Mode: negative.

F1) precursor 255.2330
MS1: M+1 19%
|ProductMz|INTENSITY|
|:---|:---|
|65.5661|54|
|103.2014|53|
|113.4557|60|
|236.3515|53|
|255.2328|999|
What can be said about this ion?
Composition C16H31O2-; not identified further. A better scan would help confirm this. Observed at 1013 s. Collision energy 77.

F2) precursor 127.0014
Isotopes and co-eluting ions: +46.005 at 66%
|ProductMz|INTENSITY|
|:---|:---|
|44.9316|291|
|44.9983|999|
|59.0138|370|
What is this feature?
Likely salt cluster ion: C3H4O4Na-. Observed at 1011 s. Collision energy 77.

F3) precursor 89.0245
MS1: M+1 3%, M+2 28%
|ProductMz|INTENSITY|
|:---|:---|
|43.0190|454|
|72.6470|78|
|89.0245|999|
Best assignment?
Composition C3H5O3-; not identified further. A better scan would help confirm this. Observed at 1016 s. Collision energy 77.
Annotated peaks: 43.0190 C2H3O- (loss of CH2O2); 89.0245 precursor

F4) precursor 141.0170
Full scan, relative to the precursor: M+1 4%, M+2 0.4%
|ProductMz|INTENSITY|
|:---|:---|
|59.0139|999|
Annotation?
Best ion formula, uncertain: C4H6NaO4-. This ion alone may not settle the call. Observed at 1012 s. Collision energy 77.
Annotated peaks: 59.0139 C2H3O2- (loss of C2H3NaO2)

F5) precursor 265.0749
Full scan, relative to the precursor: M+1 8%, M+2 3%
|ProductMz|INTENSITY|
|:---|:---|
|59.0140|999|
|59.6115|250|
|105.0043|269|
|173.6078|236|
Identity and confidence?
Best ion formula, uncertain: C10H17O6S-. A better scan would help confirm this. Observed at 1013 s. Collision energy 77.
Annotated peaks: 59.0140 C2H3O2-

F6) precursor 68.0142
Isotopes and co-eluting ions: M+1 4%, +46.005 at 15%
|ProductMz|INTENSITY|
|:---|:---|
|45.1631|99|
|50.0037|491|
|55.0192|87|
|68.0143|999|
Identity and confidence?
C3H2NO-; most likely C3H3NO as [M-H]-. No structure assigned. Observed at 1014 s. Collision energy 77.
Annotated peaks: 50.0037 C3N- (loss of H2O); 68.0143 precursor

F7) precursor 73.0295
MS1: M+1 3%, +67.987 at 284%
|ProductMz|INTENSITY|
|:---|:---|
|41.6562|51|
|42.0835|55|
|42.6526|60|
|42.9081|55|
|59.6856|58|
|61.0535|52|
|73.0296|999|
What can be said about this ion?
Composition C3H5O2-; not identified further. A better scan would help confirm this. Observed at 1012 s. Collision energy 77.

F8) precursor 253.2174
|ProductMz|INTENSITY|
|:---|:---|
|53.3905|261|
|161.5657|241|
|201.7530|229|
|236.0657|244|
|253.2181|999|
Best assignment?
Composition C16H29O2-; not identified further. A better scan would help confirm this. The spectrum may be mixed. Observed at 1011 s. Collision energy 77.

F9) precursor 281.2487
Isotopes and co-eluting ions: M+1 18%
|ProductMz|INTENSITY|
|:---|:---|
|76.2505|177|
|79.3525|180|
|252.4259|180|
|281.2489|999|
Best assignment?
Composition C18H33O2-; not identified further. A better scan would help confirm this. Observed at 1011 s. Collision energy 77.

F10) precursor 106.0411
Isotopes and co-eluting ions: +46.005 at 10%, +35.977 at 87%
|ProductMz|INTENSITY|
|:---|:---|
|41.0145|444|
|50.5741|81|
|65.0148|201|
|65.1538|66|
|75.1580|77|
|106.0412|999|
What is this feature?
C5H4N3-; most likely C5H5N3 as [M-H]-. No structure assigned. Observed at 1013 s. Collision energy 77.
Possible structures for C5H5N3 [M-H]- (probability): 10% 5-ethynyl-1H-imidazol-2-amine, C#Cc1cnc(N)[nH]1; 4% CC(CC#N)=NC#N (in silico); 86% not listed
Annotated peaks: 65.0148 C3HN2- (loss of C2H3N); 106.0412 precursor

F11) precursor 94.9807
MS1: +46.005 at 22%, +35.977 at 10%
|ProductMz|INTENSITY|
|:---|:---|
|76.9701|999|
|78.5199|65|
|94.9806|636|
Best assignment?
Composition CH3O3S-; not identified further. A better scan would help confirm this. Observed at 1014 s. Collision energy 77.
Possible structures for CH4O3S [M-H]- (probability): 26% Methanesulfonic acid, CS(=O)(=O)O; 4% C=S(=O)(O)O; 70% not listed
Annotated peaks: 76.9701 CHO2S- (loss of H2O); 94.9806 precursor

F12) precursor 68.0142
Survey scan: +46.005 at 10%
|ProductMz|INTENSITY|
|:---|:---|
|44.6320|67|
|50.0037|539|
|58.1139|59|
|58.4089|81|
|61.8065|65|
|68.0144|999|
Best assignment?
C3H2NO-; most likely C3H3NO as [M-H]-. No structure assigned. A better scan would help confirm this. Observed at 1010 s. Collision energy 77.
Annotated peaks: 50.0037 C3N- (loss of H2O); 68.0144 precursor

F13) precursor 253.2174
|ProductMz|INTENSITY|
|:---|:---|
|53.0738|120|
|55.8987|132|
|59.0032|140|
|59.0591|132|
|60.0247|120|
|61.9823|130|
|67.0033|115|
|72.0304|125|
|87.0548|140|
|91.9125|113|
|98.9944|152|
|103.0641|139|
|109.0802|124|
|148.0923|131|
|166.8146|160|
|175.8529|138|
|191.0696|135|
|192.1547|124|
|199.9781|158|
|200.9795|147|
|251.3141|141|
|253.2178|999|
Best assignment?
Best ion formula, uncertain: C16H29O2-. Some main peaks are unassigned, so the spectrum may be mixed. The spectrum may be mixed. Observed at 1014 s. Collision energy 77.

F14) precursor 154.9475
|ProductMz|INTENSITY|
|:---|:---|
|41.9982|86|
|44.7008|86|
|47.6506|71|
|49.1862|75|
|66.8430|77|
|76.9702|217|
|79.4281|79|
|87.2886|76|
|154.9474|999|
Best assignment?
Composition C2H3O4S2-; not identified further. A better scan would help confirm this. The spectrum may be mixed. Observed at 1014 s. Collision energy 77.

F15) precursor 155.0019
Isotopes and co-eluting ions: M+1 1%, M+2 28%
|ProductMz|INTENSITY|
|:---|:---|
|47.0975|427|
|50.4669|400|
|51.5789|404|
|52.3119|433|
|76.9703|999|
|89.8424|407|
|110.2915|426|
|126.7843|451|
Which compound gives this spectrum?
Best ion formula, uncertain: C3H7O5S-. A better scan would help confirm this. Observed at 1016 s. Collision energy 77.

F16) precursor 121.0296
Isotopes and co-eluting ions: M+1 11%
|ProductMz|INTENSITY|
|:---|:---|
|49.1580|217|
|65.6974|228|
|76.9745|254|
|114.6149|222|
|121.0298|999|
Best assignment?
Composition C7H5O2-; not identified further. A better scan would help confirm this. Observed at 1014 s. Collision energy 77.

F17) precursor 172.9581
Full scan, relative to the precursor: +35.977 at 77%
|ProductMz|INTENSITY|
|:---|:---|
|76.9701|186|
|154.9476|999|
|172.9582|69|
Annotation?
Reads as inorganic or metal-containing ion. Observed at 1014 s. Collision energy 77.

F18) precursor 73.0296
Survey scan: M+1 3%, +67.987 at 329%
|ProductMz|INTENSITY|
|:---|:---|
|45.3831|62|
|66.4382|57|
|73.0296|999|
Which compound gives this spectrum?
Composition C3H5O2-; not identified further. A better scan would help confirm this. Observed at 1016 s. Collision energy 77.

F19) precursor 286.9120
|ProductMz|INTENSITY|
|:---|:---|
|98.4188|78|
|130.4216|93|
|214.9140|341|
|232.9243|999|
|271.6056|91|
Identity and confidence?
Reads as inorganic or metal-containing ion. A better scan would help confirm this. Observed at 1016 s. Collision energy 77.

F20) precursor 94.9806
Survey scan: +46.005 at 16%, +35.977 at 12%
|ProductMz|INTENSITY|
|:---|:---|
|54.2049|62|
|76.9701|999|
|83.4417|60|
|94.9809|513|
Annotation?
Composition CH3O3S-; not identified further. A better scan would help confirm this. Observed at 1011 s. Collision energy 77.
Possible structures for CH4O3S [M-H]- (probability): 11% C=S(=O)(O)O; 6% Methanesulfonic acid, CS(=O)(=O)O; 3% hydroxymethanesulfinic acid, O=S(O)CO; 80% not listed
Annotated peaks: 76.9701 CHO2S- (loss of H2O); 94.9809 precursor

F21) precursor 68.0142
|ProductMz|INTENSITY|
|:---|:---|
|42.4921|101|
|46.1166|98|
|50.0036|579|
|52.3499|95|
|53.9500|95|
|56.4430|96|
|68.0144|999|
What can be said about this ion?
C3H2NO-; most likely C3H3NO as [M-H]-. No structure assigned. Observed at 1018 s. Collision energy 77.
Annotated peaks: 50.0036 C3N- (loss of H2O); 68.0144 precursor

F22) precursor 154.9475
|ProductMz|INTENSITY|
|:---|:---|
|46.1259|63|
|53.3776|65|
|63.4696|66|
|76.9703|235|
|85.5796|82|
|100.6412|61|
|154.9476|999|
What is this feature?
Composition C2H3O4S2-; not identified further. A better scan would help confirm this. The spectrum may be mixed. Observed at 1017 s. Collision energy 77.

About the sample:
Organism or sample type: Escherichia coli
Instrument: Thermo Orbitrap Exploris 240
Time: 2 h
Treatment: untreated growth control
Material: bacterial cell pellet
Strain: clinical isolate
Sample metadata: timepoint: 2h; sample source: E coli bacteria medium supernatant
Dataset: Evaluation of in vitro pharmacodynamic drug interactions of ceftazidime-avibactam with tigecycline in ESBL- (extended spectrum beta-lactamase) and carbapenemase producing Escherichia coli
